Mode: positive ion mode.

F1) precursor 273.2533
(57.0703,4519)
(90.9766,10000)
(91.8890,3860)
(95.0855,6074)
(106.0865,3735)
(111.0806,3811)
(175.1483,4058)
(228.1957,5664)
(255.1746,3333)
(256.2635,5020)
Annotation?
Losses from the precursor: C2H7N to 228.1957. Low-mass fragments fit 106.0865 C4H12NO2+, 95.0855 C7H11+, 57.0703 C4H9+. No formula scored well. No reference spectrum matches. RT 5.8 min.

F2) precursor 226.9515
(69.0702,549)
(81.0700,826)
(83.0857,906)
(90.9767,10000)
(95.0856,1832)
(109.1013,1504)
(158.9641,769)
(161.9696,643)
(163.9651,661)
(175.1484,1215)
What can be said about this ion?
Reads as salt cluster ion (C3HO4F3Na3+). Estimated probability 0.95. RT 5.8 min.

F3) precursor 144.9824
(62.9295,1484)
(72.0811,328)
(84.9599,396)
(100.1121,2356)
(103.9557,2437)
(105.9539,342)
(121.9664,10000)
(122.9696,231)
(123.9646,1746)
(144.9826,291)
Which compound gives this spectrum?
Reads as inorganic or metal-containing ion. Estimated probability 0.80. RT 5.8 min.

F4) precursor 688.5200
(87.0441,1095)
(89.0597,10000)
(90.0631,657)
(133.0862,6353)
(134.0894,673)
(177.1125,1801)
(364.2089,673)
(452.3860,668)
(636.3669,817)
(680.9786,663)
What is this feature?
C34H74NO12+; most likely C34H70O12 as [M+NH4]+. No structure assigned. Class: Organooxygen compounds. Estimated probability 0.84. RT 5.9 min.
Chance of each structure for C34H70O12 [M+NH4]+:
CCCCCCCCCCCCOCCOCCOCCOCCOCCOCCOCCOCCOCCOCCOCCO (0.36)
CCCCCCCCCCC(C)OCCOCCOCCOCCOCCOCCOCCOCCOCCOCCOCCO (in silico) (0.04)
other (0.60)
Peaks:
m/z 177.1125 C8H17O4+
m/z 133.0862 C6H13O3+
m/z 89.0597 C4H9O2+
m/z 87.0441 C4H7O2+

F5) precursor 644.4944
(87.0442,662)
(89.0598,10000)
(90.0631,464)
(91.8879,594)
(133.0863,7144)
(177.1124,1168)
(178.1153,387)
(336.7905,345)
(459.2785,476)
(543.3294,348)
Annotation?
C32H70NO11+; most likely C32H66O11 as [M+NH4]+. No structure assigned. Class: Organooxygen compounds. Estimated probability 0.87. RT 5.9 min.
Chance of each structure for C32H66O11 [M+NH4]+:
CCCCCCCCCCCCOCCOCCOCCOCCOCCOCCOCCOCCOCCOCCO (0.37)
CC(C)CC(C)CC(CC(C)C)OCCOCCOCCOCCOCCOCCOCCOCCOCCOCCO (0.06)
CCCCCCCCCCC(C)OCCOCCOCCOCCOCCOCCOCCOCCOCCOCCO (in silico) (0.04)
other (0.53)
Peaks:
m/z 177.1124 C8H17O4+
m/z 133.0863 C6H13O3+
m/z 89.0598 C4H9O2+
m/z 87.0442 C4H7O2+

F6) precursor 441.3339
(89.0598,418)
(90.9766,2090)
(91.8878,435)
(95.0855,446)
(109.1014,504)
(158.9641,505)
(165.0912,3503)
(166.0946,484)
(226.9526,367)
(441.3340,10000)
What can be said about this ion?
Low-mass fragments fit 109.1014 C8H13+, 95.0855 C7H11+, 89.0598 C4H9O2+. No formula scored well. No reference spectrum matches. RT 5.9 min.

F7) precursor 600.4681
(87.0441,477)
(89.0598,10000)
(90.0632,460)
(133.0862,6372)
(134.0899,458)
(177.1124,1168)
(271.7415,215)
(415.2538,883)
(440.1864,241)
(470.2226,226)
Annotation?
Likely Polidocanol, CCCCCCCCCCCCOCCOCCOCCOCCOCCOCCOCCOCCOCCO or a close isomer (C30H62O10, [M+NH4]+). Class: Organooxygen compounds. Estimated probability 0.85. RT 5.9 min.
Chance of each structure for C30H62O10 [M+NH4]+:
Polidocanol, CCCCCCCCCCCCOCCOCCOCCOCCOCCOCCOCCOCCOCCO (0.85)
other (0.15)
Peaks:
m/z 415.2538 C18H39O10+
m/z 177.1124 C8H17O4+
m/z 133.0862 C6H13O3+
m/z 89.0598 C4H9O2+
m/z 87.0441 C4H7O2+

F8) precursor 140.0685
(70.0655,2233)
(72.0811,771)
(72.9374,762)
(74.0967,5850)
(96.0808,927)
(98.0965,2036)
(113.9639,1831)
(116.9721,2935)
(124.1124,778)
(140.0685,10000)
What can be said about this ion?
Ion formula probably C5H11NNaO2+. The call may need more than this one scan. RT 5.9 min.

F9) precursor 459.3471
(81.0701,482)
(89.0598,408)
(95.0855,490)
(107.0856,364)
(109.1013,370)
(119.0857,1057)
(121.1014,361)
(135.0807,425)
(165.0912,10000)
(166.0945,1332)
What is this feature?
Ion formula probably C29H47O4+. Estimated probability 0.85. RT 5.9 min.
Peaks:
m/z 165.0912 C10H13O2+
m/z 135.0807 C9H11O+
m/z 119.0857 C9H11+
m/z 95.0855 C7H11+
m/z 81.0701 C6H9+

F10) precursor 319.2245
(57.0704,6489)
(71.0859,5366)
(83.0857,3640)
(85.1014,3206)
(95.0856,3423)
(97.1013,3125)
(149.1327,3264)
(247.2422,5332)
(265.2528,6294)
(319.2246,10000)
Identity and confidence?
Ion formula probably C18H32NaO3+. Estimated probability 0.50. RT 5.9 min.
Peaks:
m/z 319.2246 C18H32NaO3+ precursor
m/z 149.1327 C11H17+
m/z 97.1013 C7H13+
m/z 95.0856 C7H11+
m/z 85.1014 C6H13+
m/z 83.0857 C6H11+
m/z 71.0859 C5H11+
m/z 57.0704 C4H9+

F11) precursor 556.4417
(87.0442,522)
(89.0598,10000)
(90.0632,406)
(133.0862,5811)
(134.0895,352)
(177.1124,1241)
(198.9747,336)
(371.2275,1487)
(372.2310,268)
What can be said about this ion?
Likely Octaethylene glycol monododecyl ether, CCCCCCCCCCCCOCCOCCOCCOCCOCCOCCOCCOCCO or a close isomer (C28H58O9, [M+NH4]+). Class: Organooxygen compounds. Estimated probability 0.73. RT 5.9 min.
Chance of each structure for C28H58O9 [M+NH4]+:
Octaethylene glycol monododecyl ether, CCCCCCCCCCCCOCCOCCOCCOCCOCCOCCOCCOCCO (0.73)
other (0.27)
Peaks:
m/z 371.2275 C16H35O9+
m/z 177.1124 C8H17O4+
m/z 133.0862 C6H13O3+
m/z 89.0598 C4H9O2+
m/z 87.0442 C4H7O2+

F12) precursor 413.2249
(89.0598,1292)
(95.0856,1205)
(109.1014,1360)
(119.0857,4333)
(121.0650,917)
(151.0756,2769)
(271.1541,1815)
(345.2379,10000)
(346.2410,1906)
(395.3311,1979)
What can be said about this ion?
Low-mass fragments fit 151.0756 C9H11O2+, 121.0650 C8H9O+, 119.0857 C9H11+, 109.1014 C8H13+, 95.0856 C7H11+, 89.0598 C4H9O2+. No formula scored well. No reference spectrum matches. RT 5.9 min.

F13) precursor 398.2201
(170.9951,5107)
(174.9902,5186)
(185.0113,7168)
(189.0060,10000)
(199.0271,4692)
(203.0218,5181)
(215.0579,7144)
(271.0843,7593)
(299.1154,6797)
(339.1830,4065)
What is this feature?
No formula scored well. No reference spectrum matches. RT 5.9 min.

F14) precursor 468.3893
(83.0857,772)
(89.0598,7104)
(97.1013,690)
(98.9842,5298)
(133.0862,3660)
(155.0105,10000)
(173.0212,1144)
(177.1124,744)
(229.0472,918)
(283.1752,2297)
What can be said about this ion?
C24H54NO7+; most likely C24H50O7 as [M+NH4]+. No structure assigned. Much of the strong signal is not assigned to this ion. RT 6.0 min.

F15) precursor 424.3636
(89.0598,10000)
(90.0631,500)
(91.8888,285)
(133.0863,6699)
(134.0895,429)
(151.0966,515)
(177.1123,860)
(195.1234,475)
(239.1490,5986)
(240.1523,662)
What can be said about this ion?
Likely Laureth-5, CCCCCCCCCCCCOCCOCCOCCOCCOCCO or a close isomer (C22H46O6, [M+NH4]+). Class: Organooxygen compounds. Estimated probability 0.78. RT 6.0 min.
Chance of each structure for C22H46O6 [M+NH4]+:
Laureth-5, CCCCCCCCCCCCOCCOCCOCCOCCOCCO (0.49)
CCCCCCCCCCC(C)OCCOCCOCCOCCOCCO (0.17)
CCCCCCCCCC(CC)OCCOCCOCCOCCOCCO (0.09)
CCCCCCCC(CCCC)OCCOCCOCCOCCOCCO (0.04)
other (0.21)
Peaks:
m/z 239.1490 C10H23O6+
m/z 195.1234 C8H19O5+
m/z 151.0966 C6H15O4+

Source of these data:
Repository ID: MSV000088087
